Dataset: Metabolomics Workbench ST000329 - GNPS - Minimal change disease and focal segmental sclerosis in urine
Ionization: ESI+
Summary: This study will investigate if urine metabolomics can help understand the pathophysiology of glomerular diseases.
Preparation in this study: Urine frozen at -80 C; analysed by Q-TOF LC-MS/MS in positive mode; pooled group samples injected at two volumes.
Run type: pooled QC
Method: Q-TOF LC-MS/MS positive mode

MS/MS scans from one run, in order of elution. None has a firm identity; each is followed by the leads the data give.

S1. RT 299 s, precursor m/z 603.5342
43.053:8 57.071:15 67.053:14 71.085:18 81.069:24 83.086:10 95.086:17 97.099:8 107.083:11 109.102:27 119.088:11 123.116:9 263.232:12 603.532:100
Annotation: Best ion formula, uncertain: C39H71O4+. The call may need more than this one scan.

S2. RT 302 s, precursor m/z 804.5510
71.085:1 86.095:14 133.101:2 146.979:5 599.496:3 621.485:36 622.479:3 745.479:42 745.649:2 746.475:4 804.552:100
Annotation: C44H80NNaO8P+; most likely C44H80NO8P as [M+Na]+. No structure assigned. Likely class: Glycerophospholipids. (p = 0.70).
Peak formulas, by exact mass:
  86.095 C5H12N+
  133.101 C10H13+
  599.496 C37H68NaO4+
  745.479 C41H71NaO8P+
  804.552 precursor

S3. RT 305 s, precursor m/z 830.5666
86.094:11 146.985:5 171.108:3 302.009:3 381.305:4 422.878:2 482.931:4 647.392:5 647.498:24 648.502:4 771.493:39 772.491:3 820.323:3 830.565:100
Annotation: Probably PC 38:5, C46H82NO8P, as [M+Na]+. (p = 0.74).
Peak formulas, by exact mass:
  647.392 C34H59NNaO7P+•
  771.493 C43H73NaO8P+
  830.565 precursor

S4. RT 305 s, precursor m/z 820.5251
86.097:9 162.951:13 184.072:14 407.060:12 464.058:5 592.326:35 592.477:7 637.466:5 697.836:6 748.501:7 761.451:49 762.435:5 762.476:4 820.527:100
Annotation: Mass differences fit C3H9N to 761.451. Formula: undetermined. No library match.

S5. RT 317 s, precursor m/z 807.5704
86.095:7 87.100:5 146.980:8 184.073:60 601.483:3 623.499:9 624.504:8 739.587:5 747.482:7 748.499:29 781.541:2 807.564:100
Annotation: Best ion formula, uncertain: C44H82NNaO8P+. Likely class: Glycerophospholipids. The selected precursor is its M+1 isotope peak. (p = 0.87)

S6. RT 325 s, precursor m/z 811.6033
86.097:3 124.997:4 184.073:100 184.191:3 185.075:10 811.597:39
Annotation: A weak lead: PC 38:4, C46H84NO8P, [M+H]+. The selected precursor is its M+1 isotope peak. (p = 0.61)

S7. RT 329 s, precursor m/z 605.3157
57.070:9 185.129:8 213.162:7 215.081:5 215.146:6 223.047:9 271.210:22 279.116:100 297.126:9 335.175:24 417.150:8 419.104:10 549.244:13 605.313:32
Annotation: C33H51O6P2+; most likely C33H50O6P2 as [M+H]+. No structure assigned. This scan alone may not settle the call. (p = 0.73).
Peak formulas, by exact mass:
  57.070 C4H9+
  213.162 C16H21+
  279.116 C22H15+
  297.126 C22H17O+
  335.175 C19H28O3P+
  605.313 precursor
Chance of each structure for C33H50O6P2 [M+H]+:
  Bis (2,4-di-tert-butylphenyl) pentaerythritol diphosphite, CC(C)(C)c1ccc(OP2OCC3(CO2)COP(Oc2ccc(C(C)(C)C)cc2C(C)(C)C)OC3)c(C(C)(C)C)c1: 0.30
  CC(C)(C)c1ccc(C(C)(C)C)c(OP2OCC3(CO2)COP(Oc2cc(C(C)(C)C)ccc2C(C)(C)C)OC3)c1: 0.04
  something else: 0.66

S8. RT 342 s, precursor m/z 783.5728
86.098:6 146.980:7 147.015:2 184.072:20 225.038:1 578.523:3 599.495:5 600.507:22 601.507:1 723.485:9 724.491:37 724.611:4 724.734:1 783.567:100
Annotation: Best ion formula, uncertain: C42H82NNaO8P+. The selected precursor is its M+1 isotope peak.

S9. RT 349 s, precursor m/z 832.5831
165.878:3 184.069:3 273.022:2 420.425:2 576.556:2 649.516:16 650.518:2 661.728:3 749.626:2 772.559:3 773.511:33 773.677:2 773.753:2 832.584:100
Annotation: Best ion formula, uncertain: C46H84NNaO8P+.

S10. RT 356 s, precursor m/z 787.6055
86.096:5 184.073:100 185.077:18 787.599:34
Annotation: The ion is C44H85NO8P+. Likely class: Glycerophospholipids. The selected precursor is its M+1 isotope peak. (p = 0.98)

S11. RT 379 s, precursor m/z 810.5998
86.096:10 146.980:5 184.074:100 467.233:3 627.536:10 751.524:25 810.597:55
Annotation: Best ion formula, uncertain: C46H85NO8P+. This scan alone may not settle the call.

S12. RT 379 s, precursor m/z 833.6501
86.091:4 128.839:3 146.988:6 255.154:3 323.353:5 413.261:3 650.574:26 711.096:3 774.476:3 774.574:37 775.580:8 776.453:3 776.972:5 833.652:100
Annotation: Probably SM 42:3;O2, C47H91N2O6P, as [M+Na]+. (p = 0.74).
Peak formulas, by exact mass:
  774.574 C44H82NNaO6P+
  833.652 precursor

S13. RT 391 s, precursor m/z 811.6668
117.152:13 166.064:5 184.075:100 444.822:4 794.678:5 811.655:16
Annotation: C47H92N2O6P+; most likely C47H91N2O6P as [M+H]+. No structure assigned. Likely class: Sphingolipids. (p = 0.74).
Peak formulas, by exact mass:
  166.064 C12H8N+
  184.075 C12H10NO+

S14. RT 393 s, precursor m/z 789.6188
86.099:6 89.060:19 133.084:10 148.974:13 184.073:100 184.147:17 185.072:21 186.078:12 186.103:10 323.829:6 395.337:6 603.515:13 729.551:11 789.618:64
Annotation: A weak lead: PC 36:1, C44H86NO8P, [M+H]+. The selected precursor is its M+1 isotope peak. (p = 0.54)

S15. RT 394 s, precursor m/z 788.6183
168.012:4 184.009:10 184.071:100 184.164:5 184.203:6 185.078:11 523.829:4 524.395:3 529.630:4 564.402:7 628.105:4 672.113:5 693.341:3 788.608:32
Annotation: Best ion formula, uncertain: C44H87NO8P+.

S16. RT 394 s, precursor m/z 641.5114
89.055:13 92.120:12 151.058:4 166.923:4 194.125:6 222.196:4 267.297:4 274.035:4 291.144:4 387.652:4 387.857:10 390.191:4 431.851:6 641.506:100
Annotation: The ion is C39H70NaO5+. This ion alone may not settle the call.

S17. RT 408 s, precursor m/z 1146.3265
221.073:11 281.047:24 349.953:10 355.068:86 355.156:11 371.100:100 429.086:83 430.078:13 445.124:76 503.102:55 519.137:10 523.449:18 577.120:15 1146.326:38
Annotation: Likely siloxane background ion. This scan alone may not settle the call. (p = 0.93)

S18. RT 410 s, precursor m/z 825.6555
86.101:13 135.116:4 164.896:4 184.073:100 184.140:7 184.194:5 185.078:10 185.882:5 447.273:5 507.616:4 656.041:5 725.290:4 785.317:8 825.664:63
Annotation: A weak lead: PC O-40:4, C48H90NO7P, [M+H]+. The selected precursor is its M+1 isotope peak. (p = 0.65)

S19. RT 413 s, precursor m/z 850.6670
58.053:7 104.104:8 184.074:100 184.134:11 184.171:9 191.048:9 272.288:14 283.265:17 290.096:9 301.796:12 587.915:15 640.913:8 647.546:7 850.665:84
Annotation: C50H93NO7P+; most likely C50H92NO7P as [M+H]+. No structure assigned. Likely class: Glycerophospholipids. (p = 0.76).
Peak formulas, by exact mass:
  184.074 C12H10NO+
  850.665 precursor

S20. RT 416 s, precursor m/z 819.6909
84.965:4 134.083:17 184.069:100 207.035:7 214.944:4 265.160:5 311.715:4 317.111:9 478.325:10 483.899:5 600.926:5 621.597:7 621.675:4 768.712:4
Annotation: Best ion formula, uncertain: C46H96N2O7P+. This scan alone may not settle the call.

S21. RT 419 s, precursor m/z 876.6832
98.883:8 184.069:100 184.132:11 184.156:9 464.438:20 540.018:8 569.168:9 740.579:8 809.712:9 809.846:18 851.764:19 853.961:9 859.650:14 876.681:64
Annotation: Best ion formula, uncertain: C52H95NO7P+.

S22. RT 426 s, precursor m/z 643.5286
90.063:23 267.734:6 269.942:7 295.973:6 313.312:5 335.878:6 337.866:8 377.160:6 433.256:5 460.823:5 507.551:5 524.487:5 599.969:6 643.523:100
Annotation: Best ion formula, uncertain: C39H72NaO5+. This ion alone may not settle the call.

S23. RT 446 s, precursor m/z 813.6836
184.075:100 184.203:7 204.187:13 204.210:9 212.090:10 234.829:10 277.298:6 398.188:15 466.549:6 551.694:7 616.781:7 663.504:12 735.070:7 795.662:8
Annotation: Probably SM 42:2;O2, C47H93N2O6P, as [M+H]+. (p = 0.74).
Peak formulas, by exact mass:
  184.075 C12H10NO+

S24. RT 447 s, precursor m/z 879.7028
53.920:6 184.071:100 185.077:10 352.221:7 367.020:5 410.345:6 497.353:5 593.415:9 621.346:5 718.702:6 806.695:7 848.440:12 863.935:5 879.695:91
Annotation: Best ion formula, uncertain: C52H97NO7P+. The selected precursor is its M+1 isotope peak.

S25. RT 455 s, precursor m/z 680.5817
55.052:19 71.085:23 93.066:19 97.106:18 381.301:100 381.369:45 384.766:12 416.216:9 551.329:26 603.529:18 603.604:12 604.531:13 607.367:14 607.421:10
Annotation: Best ion formula, uncertain: C41H78NO6+.

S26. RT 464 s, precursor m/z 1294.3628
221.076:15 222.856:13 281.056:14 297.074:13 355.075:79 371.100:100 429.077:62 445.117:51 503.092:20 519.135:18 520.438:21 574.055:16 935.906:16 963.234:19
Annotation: Likely siloxane background ion. This scan alone may not settle the call. (p = 0.93)

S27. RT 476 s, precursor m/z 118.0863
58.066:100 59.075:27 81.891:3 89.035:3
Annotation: The ion is C5H12NO2+.

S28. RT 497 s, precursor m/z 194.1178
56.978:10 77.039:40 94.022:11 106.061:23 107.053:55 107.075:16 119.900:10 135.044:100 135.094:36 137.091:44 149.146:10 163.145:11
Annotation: Best ion formula, uncertain: C11H16NO2+. The call may need more than this one scan. Some main peaks are unassigned, so the spectrum may be mixed.

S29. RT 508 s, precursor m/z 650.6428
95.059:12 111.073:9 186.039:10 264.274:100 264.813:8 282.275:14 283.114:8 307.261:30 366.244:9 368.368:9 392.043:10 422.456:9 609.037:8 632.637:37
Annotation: Best ion formula, uncertain: C42H84NO3+. Some main peaks are unassigned, so the spectrum may be mixed.
